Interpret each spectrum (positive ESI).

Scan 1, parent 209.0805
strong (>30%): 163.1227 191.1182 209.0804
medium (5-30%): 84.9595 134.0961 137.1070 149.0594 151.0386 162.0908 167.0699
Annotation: Tentative composition C11H13O4+. Observed at 193 s.

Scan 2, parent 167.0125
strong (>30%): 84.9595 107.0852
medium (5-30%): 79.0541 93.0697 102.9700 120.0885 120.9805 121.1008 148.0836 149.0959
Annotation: Reads as inorganic or metal-containing ion. A better scan would help confirm this. Estimated probability 0.78. Observed at 193 s.

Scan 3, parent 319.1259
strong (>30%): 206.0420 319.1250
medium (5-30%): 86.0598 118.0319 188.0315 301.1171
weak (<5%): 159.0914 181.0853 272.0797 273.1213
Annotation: Likely formula C14H20N2O5 ([M+Na]+, ion C14H20N2NaO5+). A better scan would help confirm this. Estimated probability 0.72. Observed at 194 s.
Assigned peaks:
- 86.0598: C4H8NO+
- 159.0914: C10H11N2+
- 181.0853: C10H13O3+
- 188.0315: C8H7NNaO3+
- 206.0420: C8H9NNaO4+
- 273.1213: C13H18N2NaO3+ loss of CH2O2
- 319.1250: C14H20N2NaO5+ precursor

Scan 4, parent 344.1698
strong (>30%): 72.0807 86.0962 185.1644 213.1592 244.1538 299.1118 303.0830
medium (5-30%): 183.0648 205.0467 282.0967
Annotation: Likely formula C16H25NO7 ([M+H]+, ion C16H26NO7+). A better scan would help confirm this. Estimated probability 0.74. Observed at 195 s.
Assigned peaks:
- 72.0807: C4H10N+
- 86.0962: C5H12N+
- 183.0648: C9H11O4+
- 244.1538: C12H22NO4+
- 282.0967: C13H16NO6+ loss of C3H10O
- 299.1118: C14H19O7+ loss of C2H7N

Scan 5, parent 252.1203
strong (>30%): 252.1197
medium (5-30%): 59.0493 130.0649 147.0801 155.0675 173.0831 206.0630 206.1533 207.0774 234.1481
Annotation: Tentative composition C11H19NNaO4+. Another ion of the same compound would help confirm this. Observed at 197 s.

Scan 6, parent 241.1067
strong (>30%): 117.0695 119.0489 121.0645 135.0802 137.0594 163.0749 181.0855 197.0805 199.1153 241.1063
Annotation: Likely formula C12H16O5 ([M+H]+, ion C12H17O5+). Estimated probability 0.93. Observed at 197 s.
Assigned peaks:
- 117.0695: C9H9+
- 119.0489: C8H7O+
- 121.0645: C8H9O+
- 135.0802: C9H11O+
- 137.0594: C8H9O2+
- 163.0749: C10H11O2+ loss of C2H6O3
- 181.0855: C10H13O3+ loss of C2H4O2
- 197.0805: C10H13O4+ loss of C2H4O
- 241.1063: C12H17O5+ precursor

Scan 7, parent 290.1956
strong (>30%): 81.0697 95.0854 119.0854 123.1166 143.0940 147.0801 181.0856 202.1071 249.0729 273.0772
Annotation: Tentative composition C14H28NO5+. A better scan would help confirm this. Estimated probability 0.81. Observed at 197 s.
Assigned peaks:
- 81.0697: C6H9+
- 95.0854: C7H11+
- 119.0854: C9H11+
- 123.1166: C9H15+
- 147.0801: C10H11O+
- 202.1071: C9H16NO4+ loss of C5H12O

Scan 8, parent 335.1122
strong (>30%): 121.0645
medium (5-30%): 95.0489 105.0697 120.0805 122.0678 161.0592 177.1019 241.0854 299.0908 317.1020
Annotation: Precursor loses H2O to 317.1020, 2 H2O to 299.0908. Low-mass fragments fit 121.0645 C8H9O+, 120.0805 C8H10N+, 105.0697 C8H9+, 95.0489 C6H7O+. Ranked ion formulas (unconfirmed): C9H25N2O7P2+, score 0.20. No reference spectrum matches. Observed at 197 s.

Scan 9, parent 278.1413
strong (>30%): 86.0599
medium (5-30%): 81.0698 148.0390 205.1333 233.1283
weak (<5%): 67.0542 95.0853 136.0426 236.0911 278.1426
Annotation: Low-mass fragments fit 86.0599 C4H8NO+, 81.0698 C6H9+. Ranked ion formulas (unconfirmed): C12H24NO4S+, score 0.20. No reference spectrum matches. Observed at 198 s.

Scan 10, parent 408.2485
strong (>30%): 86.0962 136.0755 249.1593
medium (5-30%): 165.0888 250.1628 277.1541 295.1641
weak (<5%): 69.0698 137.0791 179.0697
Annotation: Tentatively Tyr-Leu-Ile, CCC(C)C(NC(=O)C(CC(C)C)NC(=O)C(N)Cc1ccc(O)cc1)C(=O)O or a related isomer (C21H33N3O5, [M+H]+). Estimated probability 0.52. Observed at 198 s.
Possible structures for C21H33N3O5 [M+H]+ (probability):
- Tyr-Leu-Leu, CC(C)CC(NC(=O)C(CC(C)C)NC(=O)C(N)Cc1ccc(O)cc1)C(=O)O (4%)
- Tyr-Leu-Ile, CCC(C)C(NC(=O)C(CC(C)C)NC(=O)C(N)Cc1ccc(O)cc1)C(=O)O (4%)
- Neurotensin 11-13, CCC(C)C(NC(=O)C(N)Cc1ccc(O)cc1)C(=O)NC(CC(C)C)C(=O)O (3%)
- Leu-Tyr-Ile, CCC(C)C(NC(=O)C(Cc1ccc(O)cc1)NC(=O)C(N)CC(C)C)C(=O)O (3%)
- not listed (86%)
Assigned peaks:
- 86.0962: C5H12N+
- 136.0755: C8H10NO+
- 179.0697: C10H11O3+
- 249.1593: C14H21N2O2+
- 277.1541: C15H21N2O3+
- 295.1641: C15H23N2O4+

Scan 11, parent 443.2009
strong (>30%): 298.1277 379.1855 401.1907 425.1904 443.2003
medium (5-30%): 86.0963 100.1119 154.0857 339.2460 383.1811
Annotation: Likely formula C20H30N2O9 ([M+H]+, ion C20H31N2O9+). Likely class: Carboxylic acids and derivatives. Estimated probability 0.80. Observed at 199 s.
Assigned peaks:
- 86.0963: C5H12N+
- 100.1119: C6H14N+
- 154.0857: C8H12NO2+
- 298.1277: C14H20NO6+
- 379.1855: C19H27N2O6+ loss of CH2O2 + H2O
- 383.1811: C18H27N2O7+ loss of C2H4O2
- 401.1907: C18H29N2O8+ loss of C2H2O
- 425.1904: C20H29N2O8+ loss of H2O
- 443.2003: C20H31N2O9+ precursor

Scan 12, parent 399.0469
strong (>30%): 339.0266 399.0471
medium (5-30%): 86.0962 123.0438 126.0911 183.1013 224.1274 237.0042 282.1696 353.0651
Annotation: Tentative composition C15H18Cl2N2NaO5+. Another ion of the same compound would help confirm this. Estimated probability 0.59. Observed at 199 s.
Assigned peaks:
- 86.0962: C5H12N+
- 123.0438: C7H7O2+
- 126.0911: C7H12NO+
- 183.1013: C10H15O3+
- 224.1274: C12H18NO3+
- 339.0266: C13H14Cl2N2NaO3+ loss of C2H4O2
- 399.0471: C15H18Cl2N2NaO5+ precursor

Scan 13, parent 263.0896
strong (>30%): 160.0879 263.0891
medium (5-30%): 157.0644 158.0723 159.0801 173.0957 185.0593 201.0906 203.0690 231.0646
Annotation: Precursor loses CH4O to 231.0646, C2H4O2 to 203.0690. No formula scored well. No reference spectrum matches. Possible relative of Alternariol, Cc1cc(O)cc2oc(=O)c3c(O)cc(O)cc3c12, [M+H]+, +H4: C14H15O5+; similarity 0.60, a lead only. Observed at 199 s.

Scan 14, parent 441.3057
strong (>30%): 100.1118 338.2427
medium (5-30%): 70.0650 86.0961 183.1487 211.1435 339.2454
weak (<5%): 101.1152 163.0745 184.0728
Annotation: Tentative composition C22H41N4O5+. Estimated probability 0.51. Observed at 201 s.
Assigned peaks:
- 70.0650: C4H8N+
- 86.0961: C5H12N+
- 100.1118: C6H14N+
- 183.1487: C10H19N2O+
- 211.1435: C11H19N2O2+
- 338.2427: C18H32N3O3+

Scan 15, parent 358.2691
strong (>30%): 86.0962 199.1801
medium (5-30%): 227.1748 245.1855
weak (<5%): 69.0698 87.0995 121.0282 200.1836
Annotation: Likely formula C18H35N3O4 ([M+H]+, ion C18H36N3O4+). Estimated probability 0.98. Observed at 201 s.
Possible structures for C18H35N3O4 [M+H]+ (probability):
- Leu-leu-leu, CC(C)CC(N)C(=O)NC(CC(C)C)C(=O)NC(CC(C)C)C(=O)O (15%)
- Ile-Ile-Ile, CCC(C)C(N)C(=O)NC(C(=O)NC(C(=O)O)C(C)CC)C(C)CC (4%)
- not listed (81%)
Assigned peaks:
- 86.0962: C5H12N+
- 199.1801: C11H23N2O+
- 227.1748: C12H23N2O2+
- 245.1855: C12H25N2O3+

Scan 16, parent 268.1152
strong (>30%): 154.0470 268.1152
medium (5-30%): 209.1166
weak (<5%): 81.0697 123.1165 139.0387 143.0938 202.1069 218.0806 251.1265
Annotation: No formula scored well. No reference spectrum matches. Observed at 202 s.

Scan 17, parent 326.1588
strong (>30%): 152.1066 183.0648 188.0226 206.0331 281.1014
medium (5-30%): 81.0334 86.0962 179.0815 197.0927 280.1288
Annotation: Tentative composition C16H24NO6+. A better scan would help confirm this. Estimated probability 0.85. Observed at 202 s.
Assigned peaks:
- 81.0334: C5H5O+
- 152.1066: C9H14NO+
- 183.0648: C9H11O4+
- 281.1014: C14H17O6+ loss of C2H7N

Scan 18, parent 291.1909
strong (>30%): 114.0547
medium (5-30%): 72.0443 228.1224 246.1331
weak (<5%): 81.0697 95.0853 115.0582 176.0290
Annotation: Precursor loses C2H7N to 246.1331. Ranked ion formulas (unconfirmed): C13H27N2O5+, score 0.80. Top candidate: [M+H]+ of C13H26N2O5. Assuming C13H27N2O5+: main product ions: 246.1331 C11H20NO5+, 228.1224 C11H18NO4+, 114.0547 C5H8NO2+, 72.0443 C3H6NO+. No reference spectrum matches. Observed at 204 s.

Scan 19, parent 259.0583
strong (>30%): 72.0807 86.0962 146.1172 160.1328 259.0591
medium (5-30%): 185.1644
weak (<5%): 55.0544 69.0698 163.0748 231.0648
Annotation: Low-mass fragments fit 72.0807 C4H10N+. No formula scored well. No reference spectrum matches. Observed at 205 s.

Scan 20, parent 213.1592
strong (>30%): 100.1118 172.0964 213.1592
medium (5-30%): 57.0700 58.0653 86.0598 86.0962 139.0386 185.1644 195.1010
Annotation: Likely formula C11H20N2O2 ([M+H]+, ion C11H21N2O2+). Estimated probability 0.76. Observed at 205 s.
Assigned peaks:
- 57.0700: C4H9+
- 58.0653: C3H8N+
- 86.0598: C4H8NO+
- 86.0962: C5H12N+
- 100.1118: C6H14N+
- 185.1644: C10H21N2O+ loss of CO
- 213.1592: C11H21N2O2+ precursor

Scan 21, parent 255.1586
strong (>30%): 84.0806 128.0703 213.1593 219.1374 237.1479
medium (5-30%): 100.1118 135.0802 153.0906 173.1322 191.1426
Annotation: Precursor loses H2O to 237.1479, 2 H2O to 219.1374, CH2O2 + H2O to 191.1426. Low-mass fragments fit 135.0802 C9H11O+, 100.1118 C6H14N+, 84.0806 C5H10N+. No formula scored well. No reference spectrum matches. Observed at 207 s.

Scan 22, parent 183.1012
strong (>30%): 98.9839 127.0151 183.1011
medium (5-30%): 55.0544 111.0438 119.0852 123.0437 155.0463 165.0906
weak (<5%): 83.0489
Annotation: Ion formula C10H15O3+; adduct and structure open. Observed at 207 s.

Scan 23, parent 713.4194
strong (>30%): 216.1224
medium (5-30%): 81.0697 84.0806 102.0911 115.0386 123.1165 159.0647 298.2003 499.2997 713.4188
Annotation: Tentative composition C36H61N2O12+. Estimated probability 0.67. Observed at 208 s.
Assigned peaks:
- 81.0697: C6H9+
- 84.0806: C5H10N+
- 102.0911: C5H12NO+
- 115.0386: C5H7O3+
- 123.1165: C9H15+
- 159.0647: C7H11O4+
- 216.1224: C10H18NO4+
- 298.2003: C16H28NO4+
- 499.2997: C25H43N2O8+
- 713.4188: C36H61N2O12+ precursor

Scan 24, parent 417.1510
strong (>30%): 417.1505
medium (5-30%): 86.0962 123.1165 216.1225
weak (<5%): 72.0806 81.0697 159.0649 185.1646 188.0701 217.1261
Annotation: Low-mass fragments fit 159.0649 C7H11O4+, 123.1165 C9H15+, 86.0962 C5H12N+, 81.0697 C6H9+, 72.0806 C4H10N+. No formula scored well. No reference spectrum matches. Observed at 208 s.

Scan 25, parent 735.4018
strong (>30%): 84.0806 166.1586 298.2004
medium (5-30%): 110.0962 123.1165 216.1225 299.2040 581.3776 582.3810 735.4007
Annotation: Low-mass fragments fit 166.1586 C11H20N+, 123.1165 C9H15+, 110.0962 C7H12N+, 84.0806 C5H10N+. No formula scored well. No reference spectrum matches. Observed at 209 s.

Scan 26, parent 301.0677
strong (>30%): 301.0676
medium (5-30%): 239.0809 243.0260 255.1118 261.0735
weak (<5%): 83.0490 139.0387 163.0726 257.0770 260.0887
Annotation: Likely formula C14H14O6 ([M+Na]+, ion C14H14NaO6+). A better scan would help confirm this. Estimated probability 0.91. Observed at 211 s.
Assigned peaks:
- 83.0490: C5H7O+
- 139.0387: C7H7O3+
- 243.0260: C11H8NaO5+ loss of C3H6O
- 257.0770: C13H14NaO4+ loss of CO2
- 301.0676: C14H14NaO6+ precursor

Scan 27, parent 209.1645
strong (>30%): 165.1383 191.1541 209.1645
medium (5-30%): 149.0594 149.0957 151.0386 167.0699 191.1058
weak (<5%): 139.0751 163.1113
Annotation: Tentative composition C12H21N2O+. Estimated probability 0.59. Observed at 211 s.
Assigned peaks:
- 149.0957: C10H13O+ loss of C2H8N2
- 163.1113: C11H15O+ loss of CH6N2
- 165.1383: C10H17N2+ loss of C2H4O
- 191.1541: C12H19N2+ loss of H2O
- 209.1645: C12H21N2O+ precursor

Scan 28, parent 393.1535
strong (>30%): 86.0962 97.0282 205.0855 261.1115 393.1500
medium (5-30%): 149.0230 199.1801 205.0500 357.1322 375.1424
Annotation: Precursor loses H2O to 375.1424, 2 H2O to 357.1322, C5H8O4 to 261.1115. Low-mass fragments fit 97.0282 C5H5O2+, 86.0962 C5H12N+. No formula scored well. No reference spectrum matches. Observed at 213 s.

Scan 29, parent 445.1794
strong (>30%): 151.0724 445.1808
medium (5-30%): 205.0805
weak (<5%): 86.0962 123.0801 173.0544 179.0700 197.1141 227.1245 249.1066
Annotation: Low-mass fragments fit 123.0801 C8H11O+. No formula scored well. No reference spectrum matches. Observed at 213 s.

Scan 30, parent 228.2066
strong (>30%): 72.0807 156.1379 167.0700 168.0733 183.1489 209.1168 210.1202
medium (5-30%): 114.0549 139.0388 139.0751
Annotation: Ion formula C12H26N3O+; adduct and structure open. A better scan would help confirm this. Some main peaks are unassigned, so the spectrum may be mixed. Observed at 213 s.

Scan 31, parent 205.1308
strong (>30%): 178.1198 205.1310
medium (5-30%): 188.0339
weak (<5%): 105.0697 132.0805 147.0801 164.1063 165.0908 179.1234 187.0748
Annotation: Tentative composition C10H18N2NaO+. A better scan would help confirm this. Estimated probability 0.81. Observed at 213 s.
Assigned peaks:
- 105.0697: C8H9+
- 132.0805: C9H10N+ loss of CH8NNaO
- 164.1063: C10H14NO+ loss of H4NNa
- 178.1198: C9H17NNaO+ loss of HCN
- 205.1310: C10H18N2NaO+ precursor

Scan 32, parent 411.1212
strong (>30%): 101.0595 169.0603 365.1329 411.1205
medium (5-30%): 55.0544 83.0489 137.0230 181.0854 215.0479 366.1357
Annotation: Ranked ion formulas (unconfirmed): C18H23N2O7S+, score 0.65. Top candidate: [M+H]+ of C18H22N2O7S. Assuming C18H23N2O7S+: peaks explained: 365.1329 C17H21N2O7+, 181.0854 C10H13O3+, 169.0603 C7H9N2O3+, 137.0230 C7H5O3+, 101.0595 C5H9O2+, 83.0489 C5H7O+, 55.0544 C4H7+. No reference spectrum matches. Observed at 214 s.

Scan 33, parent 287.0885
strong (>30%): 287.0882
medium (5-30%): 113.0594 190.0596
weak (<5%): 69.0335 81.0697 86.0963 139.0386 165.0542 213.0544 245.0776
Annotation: Tentative composition C14H16NaO5+. Estimated probability 0.51. Observed at 214 s.
Assigned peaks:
- 69.0335: C4H5O+
- 81.0697: C6H9+
- 113.0594: C6H9O2+
- 139.0386: C7H7O3+
- 165.0542: C9H9O3+
- 190.0596: C9H11NaO3+•
- 213.0544: C13H9O3+ loss of CH7NaO2
- 245.0776: C12H14NaO4+ loss of C2H2O
- 287.0882: C14H16NaO5+ precursor

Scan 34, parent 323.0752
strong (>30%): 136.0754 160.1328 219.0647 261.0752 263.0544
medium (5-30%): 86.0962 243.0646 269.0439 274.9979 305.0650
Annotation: Precursor loses H2O to 305.0650, 3 H2O to 269.0439, C2H4O2 to 263.0544. Low-mass fragments fit 136.0754 C8H10NO+, 86.0962 C5H12N+. No formula scored well. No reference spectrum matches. Observed at 215 s.

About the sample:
Organism or sample type: Alternaria
Instrument: Q Exactive
Preparation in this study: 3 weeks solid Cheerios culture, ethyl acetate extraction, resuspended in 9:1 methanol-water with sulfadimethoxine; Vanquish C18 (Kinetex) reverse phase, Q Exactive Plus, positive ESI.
Extract: ethyl acetate
Material: fungal culture extract
Time: 3 weeks
Method: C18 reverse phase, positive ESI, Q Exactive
Title: Chemical and Genetic Fungal Diversity
MassIVE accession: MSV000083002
